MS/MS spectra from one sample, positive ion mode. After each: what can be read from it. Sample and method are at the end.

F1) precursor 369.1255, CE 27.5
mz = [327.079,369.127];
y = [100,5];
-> [M+H]+ of C21H21O4P; best candidate, uncertain: 2-Isopropylphenyl diphenyl phosphate, CC(C)c1ccccc1OP(=O)(Oc1ccccc1)Oc1ccccc1. Class: Organic phosphoric acids and derivatives. (p = 0.57). Retention time: 1898 s.
Peak formulas, by exact mass: 327.079 = C18H16O4P+ loss of C3H6; 369.127 = precursor
Possible structures for C21H21O4P [M+H]+ (probability): 2-Isopropylphenyl diphenyl phosphate, CC(C)c1ccccc1OP(=O)(Oc1ccccc1)Oc1ccccc1: 57%; diphenyl (4-propan-2-ylphenyl) phosphate, CC(C)c1ccc(OP(=O)(Oc2ccccc2)Oc2ccccc2)cc1: 16%; none of these: 27%

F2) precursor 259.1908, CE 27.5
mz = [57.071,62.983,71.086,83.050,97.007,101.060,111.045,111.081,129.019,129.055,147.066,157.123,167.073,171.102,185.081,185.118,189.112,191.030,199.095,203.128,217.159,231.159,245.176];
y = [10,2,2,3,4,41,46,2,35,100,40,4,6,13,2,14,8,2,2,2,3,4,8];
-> C14H27O4+; most likely C14H26O4 as [M+H]+. No structure assigned. Class: Fatty Acyls. (p = 1.00). Retention time: 1898 s.
Peak formulas, by exact mass: 57.071 = C4H9+; 101.060 = C5H9O2+; 111.045 = C6H7O2+; 129.055 = C6H9O3+; 147.066 = C6H11O4+; 171.102 = C9H15O3+ loss of C5H12O; 185.118 = C10H17O3+ loss of C4H10O; 189.112 = C9H17O4+ loss of C5H10; 231.159 = C12H23O4+ loss of C2H4; 245.176 = C13H25O4+ loss of CH2
Possible structures for C14H26O4 [M+H]+ (probability): Diisobutyl adipate, CC(C)COC(=O)CCCCC(=O)OCC(C)C: 30%; dibutyladipate, CCCCOC(=O)CCCCC(=O)OCCCC: 21%; none of these: 49%

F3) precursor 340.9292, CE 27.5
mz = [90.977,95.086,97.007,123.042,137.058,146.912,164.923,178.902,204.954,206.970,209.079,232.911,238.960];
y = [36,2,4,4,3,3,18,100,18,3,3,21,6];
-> Likely inorganic or metal-containing ion. (p = 0.80) The spectrum may be mixed. Retention time: 1899 s.

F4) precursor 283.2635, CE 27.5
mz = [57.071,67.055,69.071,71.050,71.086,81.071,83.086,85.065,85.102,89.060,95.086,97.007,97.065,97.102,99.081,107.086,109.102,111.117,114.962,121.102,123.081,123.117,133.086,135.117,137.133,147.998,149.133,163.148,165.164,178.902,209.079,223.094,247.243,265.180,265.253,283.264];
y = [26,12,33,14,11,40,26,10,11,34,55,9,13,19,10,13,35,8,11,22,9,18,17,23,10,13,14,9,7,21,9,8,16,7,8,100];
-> C18H35O2+; most likely C18H34O2 as [M+H]+. No structure assigned. (p = 0.79) The spectrum may be mixed. Retention time: 1899 s.
Peak formulas, by exact mass: 57.071 = C4H9+; 67.055 = C5H7+; 69.071 = C5H9+; 71.050 = C4H7O+; 71.086 = C5H11+; 81.071 = C6H9+; 83.086 = C6H11+; 85.065 = C5H9O+; 85.102 = C6H13+; 95.086 = C7H11+; 97.065 = C6H9O+; 97.102 = C7H13+; 99.081 = C6H11O+; 107.086 = C8H11+; 109.102 = C8H13+; 111.117 = C8H15+; 121.102 = C9H13+; 123.081 = C8H11O+; 123.117 = C9H15+; 135.117 = C10H15+; 137.133 = C10H17+; 149.133 = C11H17+; 165.164 = C12H21+; 247.243 = C18H31+ loss of 2 H2O; 265.253 = C18H33O+ loss of H2O; 283.264 = precursor

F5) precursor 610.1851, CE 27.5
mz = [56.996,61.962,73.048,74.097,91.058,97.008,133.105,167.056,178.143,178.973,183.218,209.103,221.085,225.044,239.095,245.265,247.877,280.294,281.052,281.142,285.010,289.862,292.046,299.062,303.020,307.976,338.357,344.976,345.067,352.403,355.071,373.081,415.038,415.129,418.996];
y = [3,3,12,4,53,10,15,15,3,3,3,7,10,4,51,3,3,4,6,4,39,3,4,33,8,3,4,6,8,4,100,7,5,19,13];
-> Likely siloxane background ion. (p = 0.95). Retention time: 1899 s.

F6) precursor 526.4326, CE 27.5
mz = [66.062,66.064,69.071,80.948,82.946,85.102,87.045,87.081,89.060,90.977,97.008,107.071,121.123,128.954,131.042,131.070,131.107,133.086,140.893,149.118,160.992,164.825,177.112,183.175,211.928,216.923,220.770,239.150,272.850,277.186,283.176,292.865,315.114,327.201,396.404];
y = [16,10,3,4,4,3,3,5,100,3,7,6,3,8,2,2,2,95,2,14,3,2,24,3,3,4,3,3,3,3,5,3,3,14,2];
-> C27H60NO8+; most likely C27H56O8 as [M+NH4]+. No structure assigned. Class: Organooxygen compounds. (p = 0.89). Retention time: 1902 s.
Peak formulas, by exact mass: 87.081 = C5H11O+; 107.071 = C4H11O3+; 149.118 = C7H17O3+; 283.176 = C12H27O7+; 327.201 = C14H31O8+
Possible structures for C27H56O8 [M+NH4]+ (probability): CCCCCCCCCCCCCOCCOCCOCCOCCOCCOCCOCCO: 27%; CC(C)CCCCCCCCCCOCCOCCOCCOCCOCCOCCOCCO: 7%; CCCCCCCCCCCC(C)OCCOCCOCCOCCOCCOCCOCCO (in silico): 4%; none of these: 62%

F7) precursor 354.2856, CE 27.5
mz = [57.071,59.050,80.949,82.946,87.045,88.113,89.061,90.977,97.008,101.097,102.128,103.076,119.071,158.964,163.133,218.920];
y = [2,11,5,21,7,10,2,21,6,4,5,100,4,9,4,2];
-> [M+NH4]+ of C17H36O6; best candidate, uncertain: CCCCOCCOCCOCOCCOCCOCCCC. (p = 0.61). Retention time: 1902 s.
Peak formulas, by exact mass: 59.050 = C3H7O+; 87.045 = C4H7O2+; 103.076 = C5H11O2+
Possible structures for C17H36O6 [M+NH4]+ (probability): CCCCOCCOCCOCOCCOCCOCCCC: 61%; none of these: 39%

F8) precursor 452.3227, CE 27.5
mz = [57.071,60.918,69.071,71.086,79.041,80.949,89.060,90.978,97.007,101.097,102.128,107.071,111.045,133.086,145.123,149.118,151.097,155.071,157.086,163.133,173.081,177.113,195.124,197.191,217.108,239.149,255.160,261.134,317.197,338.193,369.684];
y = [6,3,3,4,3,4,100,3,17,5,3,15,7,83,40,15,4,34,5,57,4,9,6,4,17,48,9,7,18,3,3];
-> [M+NH4]+ of C22H42O8, probably Bis[2-(2-butoxyethoxy)ethyl] hexandioate, CCCCOCCOCCOC(=O)CCCCC(=O)OCCOCCOCCCC. (p = 0.71) The spectrum may be mixed. Retention time: 1902 s.
Peak formulas, by exact mass: 57.071 = C4H9+; 89.060 = C4H9O2+; 101.097 = C6H13O+; 107.071 = C4H11O3+; 111.045 = C6H7O2+; 133.086 = C6H13O3+; 145.123 = C8H17O2+; 149.118 = C7H17O3+; 151.097 = C6H15O4+; 155.071 = C8H11O3+; 157.086 = C8H13O3+; 163.133 = C8H19O3+; 173.081 = C8H13O4+; 177.113 = C8H17O4+; 195.124 = C8H19O5+; 197.191 = C13H25O+; 217.108 = C10H17O5+; 239.149 = C10H23O6+
Possible structures for C22H42O8 [M+NH4]+ (probability): Bis[2-(2-butoxyethoxy)ethyl] hexandioate, CCCCOCCOCCOC(=O)CCCCC(=O)OCCOCCOCCCC: 71%; none of these: 29%

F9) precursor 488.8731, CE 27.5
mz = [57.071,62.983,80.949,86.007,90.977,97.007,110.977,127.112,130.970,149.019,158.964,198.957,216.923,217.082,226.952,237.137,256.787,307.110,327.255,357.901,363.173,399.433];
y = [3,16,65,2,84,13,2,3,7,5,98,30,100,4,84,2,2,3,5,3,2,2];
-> Likely inorganic or metal-containing ion. (p = 0.80). Retention time: 1904 s.

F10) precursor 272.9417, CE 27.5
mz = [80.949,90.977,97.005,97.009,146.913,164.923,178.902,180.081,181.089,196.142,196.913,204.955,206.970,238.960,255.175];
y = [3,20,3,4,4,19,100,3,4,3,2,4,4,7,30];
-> Likely inorganic or metal-containing ion. (p = 0.80) The spectrum may be mixed. Retention time: 1905 s.

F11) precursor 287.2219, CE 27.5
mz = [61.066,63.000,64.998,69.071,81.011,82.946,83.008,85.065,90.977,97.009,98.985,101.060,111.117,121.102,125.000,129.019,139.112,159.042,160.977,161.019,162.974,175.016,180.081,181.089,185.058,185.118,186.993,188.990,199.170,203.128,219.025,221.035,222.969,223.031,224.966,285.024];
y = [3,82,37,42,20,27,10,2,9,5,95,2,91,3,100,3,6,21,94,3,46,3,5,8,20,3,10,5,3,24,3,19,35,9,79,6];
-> C16H31O4+; most likely C16H30O4 as [M+H]+. No structure assigned. Much of the strong signal is not assigned to this ion. The spectrum may be mixed. Retention time: 1905 s.

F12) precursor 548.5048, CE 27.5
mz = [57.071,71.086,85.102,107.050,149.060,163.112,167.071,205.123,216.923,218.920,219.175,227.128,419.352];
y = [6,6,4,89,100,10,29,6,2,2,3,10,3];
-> [M+NH4]+ of C35H62O3; probably Irganox 1076, CCCCCCCCCCCCCCCCCCOC(=O)CCc1cc(C(C)(C)C)c(O)c(C(C)(C)C)c1 or a near isomer. Class: Fatty Acyls. (p = 0.83). Retention time: 1906 s.
Peak formulas, by exact mass: 57.071 = C4H9+; 71.086 = C5H11+; 85.102 = C6H13+; 107.050 = C7H7O+; 149.060 = C9H9O2+; 163.112 = C11H15O+; 167.071 = C9H11O3+; 205.123 = C13H17O2+
Possible structures for C35H62O3 [M+NH4]+ (probability): Irganox 1076, CCCCCCCCCCCCCCCCCCOC(=O)CCc1cc(C(C)(C)C)c(O)c(C(C)(C)C)c1: 83%; none of these: 17%

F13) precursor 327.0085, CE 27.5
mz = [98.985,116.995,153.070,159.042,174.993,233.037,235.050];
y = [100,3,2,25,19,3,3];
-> Tentative composition C9H19Cl3O4P+. Retention time: 1906 s.

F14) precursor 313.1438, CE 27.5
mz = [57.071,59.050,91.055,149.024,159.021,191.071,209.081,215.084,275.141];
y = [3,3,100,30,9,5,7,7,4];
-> [M+H]+ of C19H20O4; probably Benzyl butyl phthalate, CCCCOC(=O)c1ccccc1C(=O)OCc1ccccc1 or a near isomer. Class: Benzene and substituted derivatives. (p = 0.83). Retention time: 1907 s.
Peak formulas, by exact mass: 91.055 = C7H7+; 149.024 = C8H5O3+; 191.071 = C11H11O3+; 209.081 = C11H13O4+
Possible structures for C19H20O4 [M+H]+ (probability): Benzyl butyl phthalate, CCCCOC(=O)c1ccccc1C(=O)OCc1ccccc1: 83%; none of these: 17%

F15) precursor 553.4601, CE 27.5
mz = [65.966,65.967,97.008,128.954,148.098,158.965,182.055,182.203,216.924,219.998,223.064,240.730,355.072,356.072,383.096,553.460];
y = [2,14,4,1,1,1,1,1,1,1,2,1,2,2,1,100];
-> Ion formula C35H62NaO3+; adduct and structure open. Another ion of the same compound would help confirm this. Retention time: 1907 s.

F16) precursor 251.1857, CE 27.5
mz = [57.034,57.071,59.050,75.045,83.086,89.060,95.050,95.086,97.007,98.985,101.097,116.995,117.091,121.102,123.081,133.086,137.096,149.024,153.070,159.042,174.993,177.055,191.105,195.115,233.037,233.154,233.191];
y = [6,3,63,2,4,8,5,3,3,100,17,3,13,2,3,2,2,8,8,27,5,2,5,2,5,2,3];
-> C12H27O5+; most likely C12H26O5 as [M+H]+. No structure assigned. The spectrum may be mixed. Retention time: 1907 s.

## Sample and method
Source: Homo sapiens
MS platform: Thermo Q Exactive Orbitrap
Run details: method: ACN phase; reversed phase C18; positive mode; extract: ACN phase; strain: TERT-hWA; time: day 19; material: Adipocyte spheroids; treatment: adipogenic differentiation cocktail
Study: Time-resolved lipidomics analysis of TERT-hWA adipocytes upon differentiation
